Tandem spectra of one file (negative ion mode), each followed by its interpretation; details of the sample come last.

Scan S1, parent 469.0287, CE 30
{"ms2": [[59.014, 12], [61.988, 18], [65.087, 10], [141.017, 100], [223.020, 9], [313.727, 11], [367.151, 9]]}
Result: Reads as salt cluster ion (C12H18O12Na5-). Confidence 0.92. Observed at 23.7 min.

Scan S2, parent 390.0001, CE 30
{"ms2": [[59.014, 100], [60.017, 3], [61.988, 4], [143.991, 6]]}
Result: Reads as salt cluster ion (C8H12NO11Na4-). Confidence 0.97. The spectrum may be mixed. Observed at 23.7 min.

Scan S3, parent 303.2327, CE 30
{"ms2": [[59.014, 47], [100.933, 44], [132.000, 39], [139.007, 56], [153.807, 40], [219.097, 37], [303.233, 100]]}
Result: Best ion formula, uncertain: C20H31O2-. A better scan would help confirm this. Much of the strong signal is not assigned to this ion. The spectrum may be mixed. Observed at 23.7 min.

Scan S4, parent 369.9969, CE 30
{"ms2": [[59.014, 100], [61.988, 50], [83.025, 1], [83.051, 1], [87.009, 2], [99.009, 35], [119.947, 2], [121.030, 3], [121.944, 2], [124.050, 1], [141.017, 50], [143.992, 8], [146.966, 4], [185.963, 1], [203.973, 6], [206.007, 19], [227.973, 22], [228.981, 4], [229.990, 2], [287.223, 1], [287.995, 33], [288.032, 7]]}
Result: Reads as magnesium adduct ion (MgC16H9NO6Cl-). Confidence 0.51. The spectrum may be mixed. Observed at 23.7 min.

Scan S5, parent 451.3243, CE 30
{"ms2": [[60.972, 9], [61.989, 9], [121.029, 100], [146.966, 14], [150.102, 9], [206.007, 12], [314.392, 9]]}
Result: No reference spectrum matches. Candidate ion formulas, none certain: C27H47O3S- (34% of fragment height). Observed at 23.7 min.

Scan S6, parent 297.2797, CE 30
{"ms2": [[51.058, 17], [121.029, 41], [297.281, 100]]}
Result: Ion formula C19H37O2-; adduct and structure open. A better scan would help confirm this. The spectrum may be mixed. Observed at 23.7 min.

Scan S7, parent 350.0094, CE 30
{"ms2": [[59.014, 40, "C2H3O2-"], [121.029, 100, "C7H5O2-"], [186.084, 12], [252.123, 11], [283.837, 13], [331.065, 12]]}
Result: Ion formula C13H10N3O5P2-; adduct and structure open. A better scan would help confirm this. Confidence 0.94. Observed at 23.7 min.

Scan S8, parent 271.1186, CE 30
{"ms2": [[57.034, 8, "C3H5O-"], [59.014, 72, "C2H3O2-"], [61.988, 32], [63.962, 22], [73.029, 9, "C3H5O2-"], [87.008, 24, "C3H3O3-"], [87.045, 9, "C4H7O2-"], [99.045, 14, "C5H7O2-"], [111.045, 9, "C6H7O2-"], [113.060, 18, "C6H9O2-"], [121.029, 55, "C7H5O2-"], [127.001, 10], [127.040, 11, "C6H7O3-"], [150.989, 11], [167.940, 14], [173.045, 9, "C7H9O5- (loss of C6H10O)"], [183.102, 18], [186.955, 8], [189.016, 11], [189.076, 10, "C8H13O5- (loss of C5H6O)"], [203.973, 10], [211.928, 26], [213.149, 10], [227.129, 46, "C12H19O4- (loss of CO2)"], [229.928, 9], [238.869, 37], [239.869, 14], [271.120, 100, "precursor"]]}
Result: Best ion formula, uncertain: C13H19O6-. The call may need more than this one scan. Confidence 0.76. The spectrum may be mixed. Observed at 23.7 min.

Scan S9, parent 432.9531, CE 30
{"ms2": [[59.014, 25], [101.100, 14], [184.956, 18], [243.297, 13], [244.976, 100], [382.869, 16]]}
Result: Reads as inorganic or metal-containing ion. Confidence 0.80. Observed at 23.7 min.

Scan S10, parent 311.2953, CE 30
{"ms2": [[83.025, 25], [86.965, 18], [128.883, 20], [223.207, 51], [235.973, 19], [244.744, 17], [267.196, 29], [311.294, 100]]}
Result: Likely formula C20H40O2 ([M-H]-, ion C20H39O2-). The spectrum may be mixed. Observed at 23.8 min.

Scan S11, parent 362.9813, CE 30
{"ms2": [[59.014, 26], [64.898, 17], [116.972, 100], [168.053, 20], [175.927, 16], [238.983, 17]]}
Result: Reads as inorganic or metal-containing ion. Confidence 0.65. Observed at 23.8 min.

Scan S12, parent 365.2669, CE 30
{"ms2": [[59.014, 10, "C2H3O2-"], [61.988, 4], [118.969, 9], [119.947, 13], [121.029, 2], [143.991, 2], [201.026, 2], [283.264, 100, "C18H35O2- (loss of C2H3NaO2)"], [284.270, 2], [305.989, 1], [306.969, 4], [307.970, 2], [322.963, 1], [365.268, 15, "precursor"]]}
Result: Best ion formula, uncertain: C20H38NaO4-. This ion alone may not settle the call. Confidence 0.86. Observed at 23.8 min.

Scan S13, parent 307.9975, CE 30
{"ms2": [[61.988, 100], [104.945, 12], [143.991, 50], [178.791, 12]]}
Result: Reads as salt cluster ion (C6H9NO9Na3-). A better scan would help confirm this. Confidence 0.95. Observed at 23.8 min.

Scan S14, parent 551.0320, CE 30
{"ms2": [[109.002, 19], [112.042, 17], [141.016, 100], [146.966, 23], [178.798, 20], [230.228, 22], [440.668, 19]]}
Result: Reads as salt cluster ion (C14H21O14Na6-). A better scan would help confirm this. Confidence 0.92. Observed at 23.8 min.

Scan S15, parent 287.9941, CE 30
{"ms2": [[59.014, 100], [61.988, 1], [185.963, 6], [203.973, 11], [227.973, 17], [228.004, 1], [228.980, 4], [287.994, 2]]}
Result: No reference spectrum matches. Formula: undetermined. Neutral losses: C2H4O2 to 227.973. Observed at 23.8 min.

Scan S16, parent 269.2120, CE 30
{"ms2": [[59.014, 34, "C2H3O2-"], [196.011, 21], [269.212, 100, "precursor"]]}
Result: Best ion formula, uncertain: C16H29O3-. A better scan would help confirm this. Confidence 0.77. The spectrum may be mixed. Observed at 23.8 min.

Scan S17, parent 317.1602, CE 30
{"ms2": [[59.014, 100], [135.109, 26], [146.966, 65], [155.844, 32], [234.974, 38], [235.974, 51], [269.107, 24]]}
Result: Best ion formula, uncertain: C15H25O7-. A better scan would help confirm this. Much of the strong signal is not assigned to this ion. The spectrum may be mixed. Observed at 23.8 min.

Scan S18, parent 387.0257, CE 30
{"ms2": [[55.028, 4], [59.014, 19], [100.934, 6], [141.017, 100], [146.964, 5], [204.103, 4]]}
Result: Reads as salt cluster ion (C10H15O10Na4-). Confidence 0.86. Observed at 23.8 min.

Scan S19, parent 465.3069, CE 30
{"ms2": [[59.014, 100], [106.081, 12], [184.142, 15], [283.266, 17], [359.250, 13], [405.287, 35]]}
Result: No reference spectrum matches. Candidate ion formulas, none certain: C23H45O9- (51% of fragment height). Neutral losses: C2H4O2 to 405.287. Observed at 23.8 min.

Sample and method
Organism: Caenorhabditis elegans
Mass spectrometer: Thermo Orbitrap ID-X Tribrid
Material: whole worms (day 1 adults)
Method: negative mode lipidomics, C18
Time: day 1 adult
Genotype: osm-8(dr170) mutant
Medium: NGM plates with OP50, 51 mM NaCl
Sample metadata: sample source: C.Elegans tissue
Dataset: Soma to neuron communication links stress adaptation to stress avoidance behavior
